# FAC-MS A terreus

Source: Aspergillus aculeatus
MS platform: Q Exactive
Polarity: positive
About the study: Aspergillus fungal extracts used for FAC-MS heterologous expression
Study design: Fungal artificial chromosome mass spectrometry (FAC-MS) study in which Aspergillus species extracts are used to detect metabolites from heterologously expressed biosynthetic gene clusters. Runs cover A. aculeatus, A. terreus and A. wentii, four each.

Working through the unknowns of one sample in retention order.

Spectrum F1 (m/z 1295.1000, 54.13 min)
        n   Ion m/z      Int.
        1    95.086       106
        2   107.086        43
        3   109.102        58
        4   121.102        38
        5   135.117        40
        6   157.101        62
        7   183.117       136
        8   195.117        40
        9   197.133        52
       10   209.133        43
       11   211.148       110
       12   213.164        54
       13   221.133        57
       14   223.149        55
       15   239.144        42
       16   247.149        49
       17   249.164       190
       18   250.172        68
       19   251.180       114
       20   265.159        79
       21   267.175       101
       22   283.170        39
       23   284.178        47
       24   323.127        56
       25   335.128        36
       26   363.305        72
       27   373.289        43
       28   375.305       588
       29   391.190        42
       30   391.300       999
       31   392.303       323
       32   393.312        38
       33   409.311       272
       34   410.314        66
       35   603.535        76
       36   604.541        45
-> Low-mass fragments fit 157.101 C12H13+, 109.102 C8H13+, 95.086 C7H11+.

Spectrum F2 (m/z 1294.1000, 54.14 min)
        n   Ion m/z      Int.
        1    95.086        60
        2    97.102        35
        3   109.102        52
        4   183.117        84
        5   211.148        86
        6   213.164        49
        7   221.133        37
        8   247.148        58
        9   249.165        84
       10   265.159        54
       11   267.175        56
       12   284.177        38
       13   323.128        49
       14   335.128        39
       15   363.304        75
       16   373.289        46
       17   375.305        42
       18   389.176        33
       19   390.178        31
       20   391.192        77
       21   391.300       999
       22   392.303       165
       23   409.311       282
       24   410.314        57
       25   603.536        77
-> Low-mass fragments fit 109.102 C8H13+, 95.086 C7H11+.

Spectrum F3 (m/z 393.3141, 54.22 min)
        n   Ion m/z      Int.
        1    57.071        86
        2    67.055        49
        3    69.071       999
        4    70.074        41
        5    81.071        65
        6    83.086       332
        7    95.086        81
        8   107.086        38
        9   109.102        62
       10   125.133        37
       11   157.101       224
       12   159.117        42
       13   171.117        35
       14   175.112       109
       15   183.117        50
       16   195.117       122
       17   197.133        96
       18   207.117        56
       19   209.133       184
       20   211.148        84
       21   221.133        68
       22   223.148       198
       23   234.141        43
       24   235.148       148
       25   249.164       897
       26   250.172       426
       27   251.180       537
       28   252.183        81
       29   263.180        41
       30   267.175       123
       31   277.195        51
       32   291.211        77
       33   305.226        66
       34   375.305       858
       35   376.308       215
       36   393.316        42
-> Low-mass fragments fit 157.101 C12H13+, 109.102 C8H13+, 95.086 C7H11+, 83.086 C6H11+, 81.071 C6H9+, 69.071 C5H9+, 57.071 C4H9+.

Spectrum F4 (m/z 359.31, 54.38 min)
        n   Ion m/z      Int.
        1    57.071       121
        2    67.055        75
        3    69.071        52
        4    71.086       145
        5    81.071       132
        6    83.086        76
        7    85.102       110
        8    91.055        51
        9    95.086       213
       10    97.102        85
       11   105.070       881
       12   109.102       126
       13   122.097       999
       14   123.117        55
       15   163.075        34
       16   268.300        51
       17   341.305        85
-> Low-mass fragments fit 123.117 C9H15+, 122.097 C8H12N+, 109.102 C8H13+, 105.070 C8H9+, 97.102 C7H13+, 95.086 C7H11+, 91.055 C7H7+, 85.102 C6H13+, 83.086 C6H11+, 81.071 C6H9+, 71.086 C5H11+, 69.071 C5H9+, 67.055 C5H7+, 57.071 C4H9+.

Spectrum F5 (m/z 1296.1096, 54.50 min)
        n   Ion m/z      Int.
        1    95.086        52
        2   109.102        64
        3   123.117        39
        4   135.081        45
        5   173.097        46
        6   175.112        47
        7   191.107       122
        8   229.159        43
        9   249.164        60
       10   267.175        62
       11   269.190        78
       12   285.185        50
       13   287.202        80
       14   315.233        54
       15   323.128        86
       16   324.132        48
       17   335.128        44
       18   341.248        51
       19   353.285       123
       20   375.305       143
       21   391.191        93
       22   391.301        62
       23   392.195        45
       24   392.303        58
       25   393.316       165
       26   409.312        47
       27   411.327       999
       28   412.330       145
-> Low-mass fragments fit 109.102 C8H13+, 95.086 C7H11+.

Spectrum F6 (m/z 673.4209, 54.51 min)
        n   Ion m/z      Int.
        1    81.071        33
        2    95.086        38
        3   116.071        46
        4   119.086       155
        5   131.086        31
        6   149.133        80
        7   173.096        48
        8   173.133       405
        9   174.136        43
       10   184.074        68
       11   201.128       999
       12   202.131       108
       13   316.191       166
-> Low-mass fragments fit 119.086 C9H11+.

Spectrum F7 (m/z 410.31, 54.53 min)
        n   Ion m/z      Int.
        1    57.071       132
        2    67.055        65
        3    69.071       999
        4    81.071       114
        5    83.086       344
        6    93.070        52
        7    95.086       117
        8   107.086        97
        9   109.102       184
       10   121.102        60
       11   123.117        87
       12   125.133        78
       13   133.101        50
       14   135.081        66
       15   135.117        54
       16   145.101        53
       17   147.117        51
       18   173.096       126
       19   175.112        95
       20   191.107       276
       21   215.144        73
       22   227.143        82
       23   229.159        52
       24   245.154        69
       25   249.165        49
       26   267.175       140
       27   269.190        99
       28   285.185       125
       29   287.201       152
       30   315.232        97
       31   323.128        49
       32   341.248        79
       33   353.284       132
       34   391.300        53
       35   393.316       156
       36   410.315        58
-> Low-mass fragments fit 147.117 C11H15+, 145.101 C11H13+, 125.133 C9H17+, 123.117 C9H15+, 121.102 C9H13+, 109.102 C8H13+, 107.086 C8H11+, 95.086 C7H11+, 93.070 C7H9+, 83.086 C6H11+, 81.071 C6H9+, 69.071 C5H9+, 67.055 C5H7+, 57.071 C4H9+.

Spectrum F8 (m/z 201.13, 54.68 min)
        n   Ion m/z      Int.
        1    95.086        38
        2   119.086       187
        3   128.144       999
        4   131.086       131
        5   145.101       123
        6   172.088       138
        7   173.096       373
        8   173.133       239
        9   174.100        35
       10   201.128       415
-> Low-mass fragments fit 128.144 C8H18N+.

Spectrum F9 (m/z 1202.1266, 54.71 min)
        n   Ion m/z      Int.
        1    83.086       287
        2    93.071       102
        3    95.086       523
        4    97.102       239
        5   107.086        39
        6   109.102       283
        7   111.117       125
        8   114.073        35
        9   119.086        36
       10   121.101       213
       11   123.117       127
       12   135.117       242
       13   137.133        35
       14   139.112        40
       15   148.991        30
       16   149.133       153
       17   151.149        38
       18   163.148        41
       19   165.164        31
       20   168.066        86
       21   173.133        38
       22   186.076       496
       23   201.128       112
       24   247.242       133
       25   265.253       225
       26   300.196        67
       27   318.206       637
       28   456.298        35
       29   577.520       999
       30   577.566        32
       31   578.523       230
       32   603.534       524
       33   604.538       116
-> Low-mass fragments fit 123.117 C9H15+, 121.101 C9H13+, 111.117 C8H15+, 109.102 C8H13+, 97.102 C7H13+, 95.086 C7H11+, 93.071 C7H9+, 83.086 C6H11+.

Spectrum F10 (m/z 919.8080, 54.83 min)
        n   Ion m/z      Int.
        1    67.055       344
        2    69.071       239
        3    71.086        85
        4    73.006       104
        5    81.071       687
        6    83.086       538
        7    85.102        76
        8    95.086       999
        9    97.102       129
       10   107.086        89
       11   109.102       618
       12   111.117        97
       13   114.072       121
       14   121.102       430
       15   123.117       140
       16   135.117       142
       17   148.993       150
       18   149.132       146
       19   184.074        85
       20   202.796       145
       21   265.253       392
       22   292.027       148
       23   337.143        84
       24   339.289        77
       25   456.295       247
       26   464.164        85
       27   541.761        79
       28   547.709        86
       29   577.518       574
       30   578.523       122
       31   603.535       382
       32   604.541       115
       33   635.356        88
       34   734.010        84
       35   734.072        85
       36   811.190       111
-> Low-mass fragments fit 123.117 C9H15+, 121.102 C9H13+, 111.117 C8H15+, 109.102 C8H13+, 107.086 C8H11+, 97.102 C7H13+, 95.086 C7H11+, 85.102 C6H13+, 83.086 C6H11+, 81.071 C6H9+, 71.086 C5H11+, 69.071 C5H9+, 67.055 C5H7+.

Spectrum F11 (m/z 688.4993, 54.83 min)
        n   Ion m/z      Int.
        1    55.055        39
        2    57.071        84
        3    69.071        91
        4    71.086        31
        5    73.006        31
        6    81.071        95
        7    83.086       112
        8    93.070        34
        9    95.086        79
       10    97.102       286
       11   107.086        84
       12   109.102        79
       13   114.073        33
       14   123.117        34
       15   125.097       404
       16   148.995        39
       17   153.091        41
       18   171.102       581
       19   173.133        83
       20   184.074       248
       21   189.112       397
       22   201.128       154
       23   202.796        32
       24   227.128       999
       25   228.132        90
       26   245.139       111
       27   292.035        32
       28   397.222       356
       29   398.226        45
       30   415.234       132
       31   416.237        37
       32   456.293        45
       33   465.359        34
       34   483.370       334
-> Low-mass fragments fit 125.097 C8H13O+, 109.102 C8H13+, 107.086 C8H11+, 97.102 C7H13+, 95.086 C7H11+, 83.086 C6H11+, 81.071 C6H9+, 69.071 C5H9+, 57.071 C4H9+.

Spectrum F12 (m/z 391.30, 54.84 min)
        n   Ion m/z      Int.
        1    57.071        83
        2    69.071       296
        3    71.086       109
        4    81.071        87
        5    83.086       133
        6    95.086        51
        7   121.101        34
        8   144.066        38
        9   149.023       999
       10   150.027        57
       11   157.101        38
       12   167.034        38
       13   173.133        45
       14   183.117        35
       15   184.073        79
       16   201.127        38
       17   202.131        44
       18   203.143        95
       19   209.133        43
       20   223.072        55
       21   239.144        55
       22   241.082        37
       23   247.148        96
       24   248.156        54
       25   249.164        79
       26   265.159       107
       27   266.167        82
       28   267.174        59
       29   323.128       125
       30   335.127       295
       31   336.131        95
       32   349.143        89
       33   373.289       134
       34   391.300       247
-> Low-mass fragments fit 95.086 C7H11+, 83.086 C6H11+, 81.071 C6H9+, 71.086 C5H11+, 69.071 C5H9+, 57.071 C4H9+.

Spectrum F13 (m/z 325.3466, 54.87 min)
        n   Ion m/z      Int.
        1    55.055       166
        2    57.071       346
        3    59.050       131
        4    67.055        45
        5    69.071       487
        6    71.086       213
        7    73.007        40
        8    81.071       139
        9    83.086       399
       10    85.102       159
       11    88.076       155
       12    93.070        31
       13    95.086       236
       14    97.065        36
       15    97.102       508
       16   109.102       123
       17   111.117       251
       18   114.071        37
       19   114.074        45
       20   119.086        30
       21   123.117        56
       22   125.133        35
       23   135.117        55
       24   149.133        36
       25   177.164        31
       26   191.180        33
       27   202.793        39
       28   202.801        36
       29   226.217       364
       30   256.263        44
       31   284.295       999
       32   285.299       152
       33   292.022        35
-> Low-mass fragments fit 123.117 C9H15+, 111.117 C8H15+, 109.102 C8H13+, 97.102 C7H13+, 95.086 C7H11+, 88.076 C4H10NO+, 85.102 C6H13+, 83.086 C6H11+, 81.071 C6H9+, 71.086 C5H11+, 69.071 C5H9+, 59.050 C3H7O+, 57.071 C4H9+, 55.055 C4H7+.

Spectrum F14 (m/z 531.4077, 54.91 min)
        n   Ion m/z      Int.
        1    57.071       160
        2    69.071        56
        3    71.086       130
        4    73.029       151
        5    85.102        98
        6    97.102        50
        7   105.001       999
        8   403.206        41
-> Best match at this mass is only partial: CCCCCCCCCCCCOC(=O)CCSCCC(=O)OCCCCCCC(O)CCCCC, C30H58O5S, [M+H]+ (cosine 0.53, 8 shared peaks). Low-mass fragments fit 85.102 C6H13+, 73.029 C3H5O2+, 71.086 C5H11+, 69.071 C5H9+, 57.071 C4H9+.

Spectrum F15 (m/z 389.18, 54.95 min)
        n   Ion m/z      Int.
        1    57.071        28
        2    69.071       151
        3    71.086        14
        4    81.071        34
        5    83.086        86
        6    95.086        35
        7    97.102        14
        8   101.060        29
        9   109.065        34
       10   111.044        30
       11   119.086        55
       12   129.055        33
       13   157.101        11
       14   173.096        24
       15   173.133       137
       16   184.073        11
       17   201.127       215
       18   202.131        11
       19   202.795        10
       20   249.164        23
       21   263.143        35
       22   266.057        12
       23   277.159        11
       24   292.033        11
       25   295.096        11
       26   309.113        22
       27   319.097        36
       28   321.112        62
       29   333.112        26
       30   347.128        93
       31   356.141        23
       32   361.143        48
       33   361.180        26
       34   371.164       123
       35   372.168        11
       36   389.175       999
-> Low-mass fragments fit 119.086 C9H11+, 111.044 C6H7O2+, 109.065 C7H9O+, 101.060 C5H9O2+, 97.102 C7H13+, 95.086 C7H11+, 83.086 C6H11+, 81.071 C6H9+, 71.086 C5H11+, 69.071 C5H9+, 57.071 C4H9+.

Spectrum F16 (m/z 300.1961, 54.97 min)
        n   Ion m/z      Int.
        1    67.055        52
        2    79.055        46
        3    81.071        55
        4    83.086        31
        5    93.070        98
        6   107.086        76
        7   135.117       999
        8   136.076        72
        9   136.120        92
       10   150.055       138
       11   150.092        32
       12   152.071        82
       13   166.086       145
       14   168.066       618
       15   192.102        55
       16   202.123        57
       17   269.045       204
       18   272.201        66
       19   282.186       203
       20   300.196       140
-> Low-mass fragments fit 136.076 C8H10NO+, 107.086 C8H11+, 93.070 C7H9+, 81.071 C6H9+, 67.055 C5H7+.
